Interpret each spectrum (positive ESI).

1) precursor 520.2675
81.0695 : 92 [C6H9+], 93.0695 : 62 [C7H9+], 95.0850 : 131 [C7H11+], 107.0856 : 53 [C8H11+], 109.1008 : 91 [C8H13+], 119.0851 : 44 [C9H11+], 121.1005 : 102 [C9H13+], 123.1164 : 37, 135.1159 : 56 [C10H15+], 149.1324 : 47 [C11H17+], 184.0731 : 41 [C5H15NO4P+], 202.0531 : 32, 261.2211 : 72 [C18H29O+], 335.2578 : 1000, 418.6743 : 38
Interpretation: Tentatively the lipid LPS 18:3 (C24H42NO9P, [M+H]+). Retention 14.4 min.

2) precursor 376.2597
209.1282 : 140 [C11H17N2O2+], 210.1123 : 23 [C11H16NO3+], 218.1289 : 35, 219.1124 : 17, 275.1752 : 79 [C16H23N2O2+], 292.2018 : 247 [C18H28O3+•], 293.1858 : 237, 302.1861 : 490 [C19H26O3+•], 358.2491 : 38, 376.2592 : 1000 [precursor]
Interpretation: [M+H]+ of C21H33N3O3, probably CC(C)(C)C(=O)Nc1cc(NC(=O)C(C)(C)C)cc(NC(=O)C(C)(C)C)c1. Retention 14.4 min.
Chance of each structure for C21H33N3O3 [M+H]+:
  75% CC(C)(C)C(=O)Nc1cc(NC(=O)C(C)(C)C)cc(NC(=O)C(C)(C)C)c1
  25% something else

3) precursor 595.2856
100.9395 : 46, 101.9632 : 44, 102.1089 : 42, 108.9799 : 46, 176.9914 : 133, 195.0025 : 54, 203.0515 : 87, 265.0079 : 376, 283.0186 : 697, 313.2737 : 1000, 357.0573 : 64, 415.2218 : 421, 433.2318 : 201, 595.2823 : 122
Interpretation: Ion formula C25H49NaO12P+; adduct and structure open. Retention 14.4 min.

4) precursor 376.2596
209.1277 : 145 [C11H17N2O2+], 210.1119 : 22 [C11H16NO3+], 218.1282 : 35 [C12H16N3O+], 219.1125 : 17, 274.1906 : 16, 275.1748 : 66 [C16H23N2O2+], 292.2014 : 209 [C16H26N3O2+ loss of C5H8O], 293.1856 : 231 [C16H25N2O3+ loss of C5H9N], 302.1859 : 426 [C17H24N3O2+ loss of C4H10O], 311.2953 : 14, 358.2494 : 40, 376.2592 : 1000 [precursor]
Interpretation: [M+H]+ of C21H33N3O3, probably CC(C)(C)C(=O)Nc1cc(NC(=O)C(C)(C)C)cc(NC(=O)C(C)(C)C)c1. Retention 14.5 min.
Chance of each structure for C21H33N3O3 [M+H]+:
  74% CC(C)(C)C(=O)Nc1cc(NC(=O)C(C)(C)C)cc(NC(=O)C(C)(C)C)c1
  26% something else

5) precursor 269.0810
95.8778 : 28, 226.0619 : 248 [C14H10O3+•], 228.1372 : 26, 254.0567 : 224 [C15H10O4+•], 269.0805 : 1000 [precursor]
Interpretation: Ion C16H13O4+, likely [M+H]+ of C16H12O4; structure open. Retention 14.5 min.
Chance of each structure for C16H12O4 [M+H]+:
  7% Trigraecum, COc1cc2c(=O)cc(-c3ccccc3)oc2cc1O
  6% COc1ccc(-c2oc3ccccc3c(=O)c2O)cc1
  5% 2-(5-hydroxy-2-methoxyphenyl)chromen-4-one, COc1ccc(O)cc1-c1cc(=O)c2ccccc2o1
  82% something else

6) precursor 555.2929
81.0696 : 33, 83.0853 : 40 [C6H11+], 85.1010 : 54 [C6H13+], 95.0853 : 88 [C7H11+], 98.9839 : 151 [H4O4P+], 109.1010 : 51 [C8H13+], 123.1167 : 31, 155.0102 : 1000 [C3H8O5P+], 239.2365 : 48 [C16H31O+], 313.2735 : 526
Interpretation: Probably LPI 16:0, C25H49O12P, as [M+H-H2O]+. Retention 14.5 min.

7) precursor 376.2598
196.0862 : 18, 209.1280 : 125 [C11H17N2O2+], 210.1121 : 21, 218.1285 : 37 [C12H16N3O+], 219.1127 : 20, 270.8799 : 17, 275.1758 : 81, 287.7112 : 18, 292.2018 : 257 [C18H28O3+•], 293.1854 : 239 [C16H25N2O3+ loss of C5H9N], 302.1859 : 530 [C17H24N3O2+ loss of C4H10O], 311.2931 : 28, 358.2488 : 54, 376.2590 : 1000 [precursor]
Interpretation: [M+H]+ of C21H33N3O3, probably CC(C)(C)C(=O)Nc1cc(NC(=O)C(C)(C)C)cc(NC(=O)C(C)(C)C)c1. Retention 14.5 min.
Chance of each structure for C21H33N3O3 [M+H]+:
  74% CC(C)(C)C(=O)Nc1cc(NC(=O)C(C)(C)C)cc(NC(=O)C(C)(C)C)c1
  26% something else

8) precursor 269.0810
222.1040 : 11, 226.0619 : 180 [C14H10O3+•], 254.0571 : 228 [C15H10O4+•], 269.0805 : 1000 [precursor]
Interpretation: Ion C16H13O4+, likely [M+H]+ of C16H12O4; structure open. Retention 14.5 min.
Chance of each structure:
  27% Tectochrysin, COc1cc(O)c2c(=O)cc(-c3ccccc3)oc2c1 as [M+H]+
  4% 1-ethyl-3,8-dihydroxyanthracene-9,10-dione, CCc1cc(O)cc2c1C(=O)c1c(O)cccc1C2=O as [M+H]+
  3% isosakuranetin, COc1ccc(C2CC(=O)c3c(O)cc(O)cc3O2)cc1 as [M+H-H2O]+
  66% something else

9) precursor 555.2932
81.0697 : 32, 83.0851 : 34, 85.1009 : 54 [C6H13+], 95.0853 : 73 [C7H11+], 98.9839 : 125 [H4O4P+], 109.1010 : 63 [C8H13+], 123.1163 : 30, 155.0101 : 1000 [C3H8O5P+], 239.2377 : 56, 313.2734 : 577 [C19H37O3+]
Interpretation: Probably LPI 16:0, C25H49O12P, as [M+H-H2O]+. Retention 14.5 min.

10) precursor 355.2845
81.0694 : 794 [C6H9+], 83.0851 : 273 [C6H11+], 91.0538 : 139 [C7H7+], 93.0694 : 320 [C7H9+], 95.0850 : 1000 [C7H11+], 97.0643 : 112 [C6H9O+], 97.1007 : 248 [C7H13+], 105.0694 : 131 [C8H9+], 107.0850 : 341 [C8H11+], 109.1006 : 656 [C8H13+], 111.0800 : 62 [C7H11O+], 111.1163 : 70 [C8H15+], 119.0850 : 228 [C9H11+], 121.1006 : 512 [C9H13+], 123.1163 : 414 [C9H15+], 133.1006 : 384 [C10H13+], 135.1163 : 278 [C10H15+], 137.1320 : 159 [C10H17+], 147.1164 : 311 [C11H15+], 149.1320 : 265 [C11H17+], 151.1476 : 103 [C11H19+], 161.1320 : 341 [C12H17+], 163.1477 : 227 [C12H19+], 175.1477 : 288 [C13H19+], 189.1632 : 128 [C14H21+], 203.1790 : 65, 245.2262 : 325 [C18H29+], 263.2367 : 303 [C18H31O+ loss of C3H8O3]
Interpretation: Ion C21H39O4+, likely [M+H]+ of C21H38O4; structure open. Retention 14.5 min.

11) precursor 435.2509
81.0695 : 573 [C6H9+], 83.0853 : 237 [C6H11+], 93.0695 : 129 [C7H9+], 95.0852 : 741 [C7H11+], 97.1005 : 166 [C7H13+], 98.9837 : 600 [H4O4P+], 105.0691 : 175 [C8H9+], 107.0856 : 190 [C8H11+], 109.1008 : 376 [C8H13+], 121.1011 : 177 [C9H13+], 123.1165 : 287 [C9H15+], 133.1010 : 149 [C10H13+], 135.1161 : 133 [C10H15+], 147.1163 : 199 [C11H15+], 151.1474 : 155 [C11H19+], 155.0096 : 366 [C3H8O5P+], 161.1323 : 272 [C12H17+], 263.2375 : 351, 283.2171 : 132, 295.7826 : 131, 337.2740 : 1000, 362.3057 : 224
Interpretation: Ion formula C21H40O7P+; adduct and structure open. Likely class: Glycerophospholipids. Retention 14.5 min.

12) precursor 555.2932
85.1011 : 52 [C6H13+], 88.0476 : 34, 95.0855 : 65 [C7H11+], 97.1006 : 31, 98.9839 : 148 [H4O4P+], 109.1009 : 68 [C8H13+], 155.0103 : 1000 [C3H8O5P+], 239.2366 : 37, 243.0267 : 32, 256.9761 : 31, 265.2200 : 33, 313.2751 : 608, 322.6646 : 33
Interpretation: Probably LPI 16:0, C25H49O12P, as [M+H-H2O]+. Retention 14.6 min.

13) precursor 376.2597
145.1751 : 19, 209.1277 : 146 [C11H17N2O2+], 218.1275 : 40 [C12H16N3O+], 275.1755 : 80, 292.1674 : 36, 292.2016 : 251 [C16H26N3O2+ loss of C5H8O], 293.1853 : 245 [C16H25N2O3+ loss of C5H9N], 302.1858 : 513 [C17H24N3O2+ loss of C4H10O], 358.2497 : 26, 376.2591 : 1000 [precursor]
Interpretation: [M+H]+ of C21H33N3O3, probably CC(C)(C)C(=O)Nc1cc(NC(=O)C(C)(C)C)cc(NC(=O)C(C)(C)C)c1. Retention 14.6 min.
Chance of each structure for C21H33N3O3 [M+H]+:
  75% CC(C)(C)C(=O)Nc1cc(NC(=O)C(C)(C)C)cc(NC(=O)C(C)(C)C)c1
  25% something else

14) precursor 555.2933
83.0854 : 56 [C6H11+], 95.0854 : 68 [C7H11+], 98.9836 : 154 [H4O4P+], 109.1005 : 89 [C8H13+], 123.1164 : 58 [C9H15+], 127.9769 : 41, 155.0099 : 1000 [C3H8O5P+], 179.1766 : 58, 313.2736 : 574, 399.6522 : 52
Interpretation: Probably LPI 16:0, C25H49O12P, as [M+H-H2O]+. Retention 14.6 min.

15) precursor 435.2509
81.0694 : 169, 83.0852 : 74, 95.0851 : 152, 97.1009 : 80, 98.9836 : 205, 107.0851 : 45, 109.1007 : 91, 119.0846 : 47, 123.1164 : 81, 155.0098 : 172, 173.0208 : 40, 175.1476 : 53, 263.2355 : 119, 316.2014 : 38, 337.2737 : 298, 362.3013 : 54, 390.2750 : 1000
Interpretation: Ion formula C21H40O7P+; adduct and structure open. Retention 14.7 min.

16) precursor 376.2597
101.0596 : 27 [C5H9O2+], 182.8053 : 29, 197.1921 : 27, 209.1279 : 170 [C11H17N2O2+], 218.1280 : 39 [C12H16N3O+], 275.1747 : 74 [C16H23N2O2+], 292.2013 : 300 [C16H26N3O2+ loss of C5H8O], 293.1854 : 302 [C16H25N2O3+ loss of C5H9N], 302.1859 : 525 [C17H24N3O2+ loss of C4H10O], 358.2475 : 34 [C21H32N3O2+ loss of H2O], 376.2589 : 1000 [precursor]
Interpretation: [M+H]+ of C21H33N3O3, probably CC(C)(C)C(=O)Nc1cc(NC(=O)C(C)(C)C)cc(NC(=O)C(C)(C)C)c1. Retention 14.7 min.
Chance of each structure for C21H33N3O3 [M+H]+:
  75% CC(C)(C)C(=O)Nc1cc(NC(=O)C(C)(C)C)cc(NC(=O)C(C)(C)C)c1
  25% something else

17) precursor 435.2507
81.0694 : 271 [C6H9+], 83.0851 : 148 [C6H11+], 93.0697 : 125 [C7H9+], 95.0850 : 376 [C7H11+], 98.9835 : 504 [H4O4P+], 107.0850 : 131 [C8H11+], 109.1008 : 246 [C8H13+], 123.1158 : 333 [C9H15+], 133.1011 : 142 [C10H13+], 135.1154 : 137 [C10H15+], 147.1163 : 174 [C11H15+], 150.9971 : 126, 155.0096 : 528 [C3H8O5P+], 161.1317 : 136 [C12H17+], 246.1174 : 108, 263.2369 : 192, 307.0937 : 180 [C12H20O7P+], 337.2733 : 694, 362.3058 : 166, 390.2744 : 1000
Interpretation: Ion formula C21H40O7P+; adduct and structure open. Likely class: Glycerophospholipids. Retention 14.7 min.

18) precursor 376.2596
87.0358 : 26, 90.9895 : 25, 209.1277 : 142 [C11H17N2O2+], 219.1114 : 34 [C12H15N2O2+], 275.1752 : 104 [C16H23N2O2+], 292.2010 : 207 [C16H26N3O2+ loss of C5H8O], 293.1855 : 232 [C16H25N2O3+ loss of C5H9N], 302.1857 : 502 [C17H24N3O2+ loss of C4H10O], 351.6910 : 27, 358.2481 : 44 [C21H32N3O2+ loss of H2O], 376.2588 : 1000 [precursor]
Interpretation: [M+H]+ of C21H33N3O3, probably CC(C)(C)C(=O)Nc1cc(NC(=O)C(C)(C)C)cc(NC(=O)C(C)(C)C)c1. Retention 14.7 min.
Chance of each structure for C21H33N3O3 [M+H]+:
  75% CC(C)(C)C(=O)Nc1cc(NC(=O)C(C)(C)C)cc(NC(=O)C(C)(C)C)c1
  25% something else

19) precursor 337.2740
81.0694 : 773 [C6H9+], 83.0851 : 274 [C6H11+], 91.0538 : 102 [C7H7+], 93.0694 : 275 [C7H9+], 95.0851 : 1000 [C7H11+], 97.0645 : 72 [C6H9O+], 97.1007 : 222 [C7H13+], 105.0693 : 134 [C8H9+], 107.0850 : 198 [C8H11+], 109.1006 : 645 [C8H13+], 111.0800 : 45 [C7H11O+], 111.1164 : 44 [C8H15+], 119.0850 : 154 [C9H11+], 121.1008 : 218 [C9H13+], 123.1163 : 299 [C9H15+], 133.1007 : 218 [C10H13+], 135.1162 : 144 [C10H15+], 137.1320 : 107 [C10H17+], 147.1163 : 178 [C11H15+], 149.1319 : 110 [C11H17+], 151.1468 : 39, 161.1321 : 137 [C12H17+], 163.1479 : 79 [C12H19+], 175.1477 : 75 [C13H19+], 189.1642 : 42, 245.2259 : 49 [C18H29+ loss of C3H8O3], 263.2373 : 127, 337.2737 : 91 [precursor]
Interpretation: Ion C21H37O3+, likely [M+H-H2O]+ of C21H38O4; structure open. Retention 14.8 min.

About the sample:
Organism: Sorghum bicolor
Mass spectrometer: Orbitrap Fusion
Material: root
Method: HSS T3 reversed-phase LC, positive ESI, Orbitrap Fusion
Strain: accession PI56
Study: Sorghum Root Metabolomics
Keywords: Sorghum, root, plant
Accession: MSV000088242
